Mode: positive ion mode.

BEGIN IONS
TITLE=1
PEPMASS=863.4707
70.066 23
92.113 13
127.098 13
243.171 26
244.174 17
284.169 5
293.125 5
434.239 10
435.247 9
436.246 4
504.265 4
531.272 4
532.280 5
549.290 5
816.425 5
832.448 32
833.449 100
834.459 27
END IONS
Small ions: 127.098 C5H11N4+, 70.066 C4H8N+. Commonly read as 70.066 (proline immonium), though other structures fit. RT = 10.5 min

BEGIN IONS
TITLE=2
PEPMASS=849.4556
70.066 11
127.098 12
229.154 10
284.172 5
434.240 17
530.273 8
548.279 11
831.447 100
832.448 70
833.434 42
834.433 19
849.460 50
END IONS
Precursor loses H2O to 831.447. Small ions: 127.098 C5H11N4+, 70.066 C4H8N+. RT = 10.6 min

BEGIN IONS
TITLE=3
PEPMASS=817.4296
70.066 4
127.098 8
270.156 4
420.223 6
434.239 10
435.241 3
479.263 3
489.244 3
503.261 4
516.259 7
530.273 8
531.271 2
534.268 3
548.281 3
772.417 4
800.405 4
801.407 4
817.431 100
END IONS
Precursor loses NH3 to 800.405. Small ions: 127.098 C5H11N4+, 70.066 C4H8N+. Commonly read as 70.066 (proline immonium), though other structures fit. RT = 10.6 min

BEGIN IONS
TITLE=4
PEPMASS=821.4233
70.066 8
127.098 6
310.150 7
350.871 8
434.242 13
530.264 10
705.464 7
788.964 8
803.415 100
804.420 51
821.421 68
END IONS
Precursor loses H2O to 803.415. Small ions: 127.098 C5H11N4+, 70.066 C4H8N+. RT = 10.5 min

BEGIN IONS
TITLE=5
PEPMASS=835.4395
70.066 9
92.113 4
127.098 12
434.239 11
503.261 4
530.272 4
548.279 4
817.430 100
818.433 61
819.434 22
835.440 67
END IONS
Precursor loses H2O to 817.430. Small ions: 127.098 C5H11N4+, 70.066 C4H8N+. RT = 10.5 min

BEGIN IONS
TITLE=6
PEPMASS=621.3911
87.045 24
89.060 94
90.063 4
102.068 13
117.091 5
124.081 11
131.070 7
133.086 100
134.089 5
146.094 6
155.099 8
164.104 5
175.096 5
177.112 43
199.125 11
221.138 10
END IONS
Small ions: 117.091 C6H13O2+, 89.060 C4H9O2+, 87.045 C4H7O2+. Commonly read as 89.060 (polyethylene glycol unit), though other structures fit. RT = 10.5 min

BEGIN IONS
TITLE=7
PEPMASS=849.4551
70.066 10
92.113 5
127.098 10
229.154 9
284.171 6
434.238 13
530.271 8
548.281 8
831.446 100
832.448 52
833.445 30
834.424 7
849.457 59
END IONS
Precursor loses H2O to 831.446. Small ions: 127.098 C5H11N4+, 70.066 C4H8N+. RT = 10.6 min

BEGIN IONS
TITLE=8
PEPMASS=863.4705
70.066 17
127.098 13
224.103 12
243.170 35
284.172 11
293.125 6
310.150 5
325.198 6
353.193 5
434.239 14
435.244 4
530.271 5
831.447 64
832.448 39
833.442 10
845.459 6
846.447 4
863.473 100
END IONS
Precursor loses CH4O to 831.447. Small ions: 127.098 C5H11N4+, 70.066 C4H8N+. Commonly read as 70.066 (proline immonium), though other structures fit. RT = 10.6 min

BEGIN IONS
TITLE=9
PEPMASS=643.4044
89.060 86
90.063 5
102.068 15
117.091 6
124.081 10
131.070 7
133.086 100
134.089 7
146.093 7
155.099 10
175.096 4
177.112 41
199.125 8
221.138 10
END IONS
Small ions: 117.091 C6H13O2+, 89.060 C4H9O2+. Commonly read as 89.060 (polyethylene glycol unit), though other structures fit. RT = 10.6 min

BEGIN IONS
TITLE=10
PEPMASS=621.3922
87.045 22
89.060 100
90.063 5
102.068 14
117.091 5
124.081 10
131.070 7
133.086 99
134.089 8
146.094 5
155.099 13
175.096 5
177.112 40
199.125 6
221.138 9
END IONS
Small ions: 117.091 C6H13O2+, 89.060 C4H9O2+, 87.045 C4H7O2+. Commonly read as 89.060 (polyethylene glycol unit), though other structures fit. RT = 10.6 min

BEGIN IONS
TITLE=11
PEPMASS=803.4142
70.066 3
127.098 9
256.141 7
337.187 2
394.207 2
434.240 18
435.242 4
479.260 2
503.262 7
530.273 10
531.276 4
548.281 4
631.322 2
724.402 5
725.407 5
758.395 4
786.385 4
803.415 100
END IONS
Precursor loses CH3NO to 758.395. Small ions: 70.066 C4H8N+. RT = 10.7 min

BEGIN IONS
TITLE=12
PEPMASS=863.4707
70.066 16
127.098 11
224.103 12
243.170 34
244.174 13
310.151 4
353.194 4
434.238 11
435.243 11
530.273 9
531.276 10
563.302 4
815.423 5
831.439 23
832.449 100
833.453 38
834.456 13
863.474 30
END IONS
Small ions: 127.098 C5H11N4+, 70.066 C4H8N+. Commonly read as 70.066 (proline immonium), though other structures fit. RT = 10.5 min

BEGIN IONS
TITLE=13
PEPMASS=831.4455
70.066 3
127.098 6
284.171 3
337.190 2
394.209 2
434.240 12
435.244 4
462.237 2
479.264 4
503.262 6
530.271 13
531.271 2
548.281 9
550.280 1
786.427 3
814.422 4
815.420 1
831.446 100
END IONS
Precursor loses NH3 to 814.422, CH3NO to 786.427. Small ions: 127.098 C5H11N4+, 70.066 C4H8N+. Commonly read as 70.066 (proline immonium), though other structures fit. RT = 10.6 min

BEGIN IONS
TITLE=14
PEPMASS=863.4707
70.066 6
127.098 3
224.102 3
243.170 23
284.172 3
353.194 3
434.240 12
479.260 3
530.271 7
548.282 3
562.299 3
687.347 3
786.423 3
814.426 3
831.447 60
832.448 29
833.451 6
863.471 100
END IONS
Precursor loses CH4O to 831.447. Small ions: 127.098 C5H11N4+, 70.066 C4H8N+. RT = 10.5 min

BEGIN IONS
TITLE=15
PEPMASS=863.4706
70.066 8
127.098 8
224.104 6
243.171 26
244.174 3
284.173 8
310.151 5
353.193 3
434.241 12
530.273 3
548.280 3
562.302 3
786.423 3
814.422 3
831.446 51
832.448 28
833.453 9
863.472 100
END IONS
Precursor loses CH4O to 831.446. Small ions: 127.098 C5H11N4+, 70.066 C4H8N+. Commonly read as 70.066 (proline immonium), though other structures fit. RT = 10.5 min

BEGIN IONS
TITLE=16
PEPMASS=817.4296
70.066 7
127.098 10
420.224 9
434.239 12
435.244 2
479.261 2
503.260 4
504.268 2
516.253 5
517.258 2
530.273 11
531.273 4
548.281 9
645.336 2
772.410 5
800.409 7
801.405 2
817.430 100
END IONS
Precursor loses NH3 to 800.409, CH3NO to 772.410. Small ions: 127.098 C5H11N4+, 70.066 C4H8N+. Commonly read as 70.066 (proline immonium), though other structures fit. RT = 10.7 min

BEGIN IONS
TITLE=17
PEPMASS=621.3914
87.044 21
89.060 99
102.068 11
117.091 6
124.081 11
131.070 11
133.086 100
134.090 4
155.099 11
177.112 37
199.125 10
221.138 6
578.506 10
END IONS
Small ions: 89.060 C4H9O2+, 87.044 C4H7O2+. Commonly read as 89.060 (polyethylene glycol unit), though other structures fit. RT = 10.7 min

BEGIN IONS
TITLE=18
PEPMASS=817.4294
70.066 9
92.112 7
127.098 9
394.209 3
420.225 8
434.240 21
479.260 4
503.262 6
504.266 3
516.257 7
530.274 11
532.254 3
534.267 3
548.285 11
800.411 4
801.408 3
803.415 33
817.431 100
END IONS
Small ions: 127.098 C5H11N4+, 70.066 C4H8N+. Commonly read as 70.066 (proline immonium), though other structures fit. RT = 10.5 min

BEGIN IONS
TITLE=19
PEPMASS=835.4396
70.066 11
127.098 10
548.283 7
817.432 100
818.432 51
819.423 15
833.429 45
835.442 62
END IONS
Precursor loses H2O to 817.432. Small ions: 127.098 C5H11N4+, 70.066 C4H8N+. RT = 10.5 min

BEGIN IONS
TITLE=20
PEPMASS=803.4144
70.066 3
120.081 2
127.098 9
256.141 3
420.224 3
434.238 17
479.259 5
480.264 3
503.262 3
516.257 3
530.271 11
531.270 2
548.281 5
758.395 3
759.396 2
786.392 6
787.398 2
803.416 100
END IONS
Precursor loses NH3 to 786.392, CH3NO to 758.395. Small ions: 127.098 C5H11N4+, 120.081 C8H10N+, 70.066 C4H8N+. Commonly read as 70.066 (proline immonium), though other structures fit. RT = 10.5 min

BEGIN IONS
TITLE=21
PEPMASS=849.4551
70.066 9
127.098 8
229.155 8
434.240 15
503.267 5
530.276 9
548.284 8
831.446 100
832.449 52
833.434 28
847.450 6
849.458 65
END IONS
Precursor loses H2O to 831.446. Small ions: 127.098 C5H11N4+, 70.066 C4H8N+. RT = 10.6 min

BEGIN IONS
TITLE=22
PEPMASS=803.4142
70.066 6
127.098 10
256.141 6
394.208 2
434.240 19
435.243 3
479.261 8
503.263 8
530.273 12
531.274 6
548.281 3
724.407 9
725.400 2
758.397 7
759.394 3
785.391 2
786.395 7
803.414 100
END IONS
Precursor loses CH3NO to 758.397. Small ions: 127.098 C5H11N4+, 70.066 C4H8N+. Commonly read as 70.066 (proline immonium), though other structures fit. RT = 10.7 min

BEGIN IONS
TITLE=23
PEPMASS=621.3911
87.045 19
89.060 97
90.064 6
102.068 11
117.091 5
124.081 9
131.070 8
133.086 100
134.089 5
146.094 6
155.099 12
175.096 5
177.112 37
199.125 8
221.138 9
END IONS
Small ions: 89.060 C4H9O2+, 87.045 C4H7O2+. Commonly read as 89.060 (polyethylene glycol unit), though other structures fit. RT = 10.5 min

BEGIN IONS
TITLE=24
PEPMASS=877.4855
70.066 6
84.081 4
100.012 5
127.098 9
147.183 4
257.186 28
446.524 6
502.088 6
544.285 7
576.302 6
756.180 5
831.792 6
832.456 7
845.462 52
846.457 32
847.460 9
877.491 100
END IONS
Precursor loses CH4O to 845.462. Small ions: 127.098 C5H11N4+, 84.081 C5H10N+, 70.066 C4H8N+. RT = 10.7 min

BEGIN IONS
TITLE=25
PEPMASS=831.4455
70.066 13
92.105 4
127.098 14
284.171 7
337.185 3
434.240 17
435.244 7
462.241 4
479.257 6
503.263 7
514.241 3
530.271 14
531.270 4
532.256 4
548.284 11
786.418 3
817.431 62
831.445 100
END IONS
Small ions: 127.098 C5H11N4+, 70.066 C4H8N+. Commonly read as 70.066 (proline immonium), though other structures fit. RT = 10.6 min

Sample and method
Sample origin: Theonella swinhoei
MS platform: Q Exactive
Preparation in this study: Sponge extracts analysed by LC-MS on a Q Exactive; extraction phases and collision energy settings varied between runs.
Material: sponge tissue
Dataset: Theonella swinhoei (white chemotype)
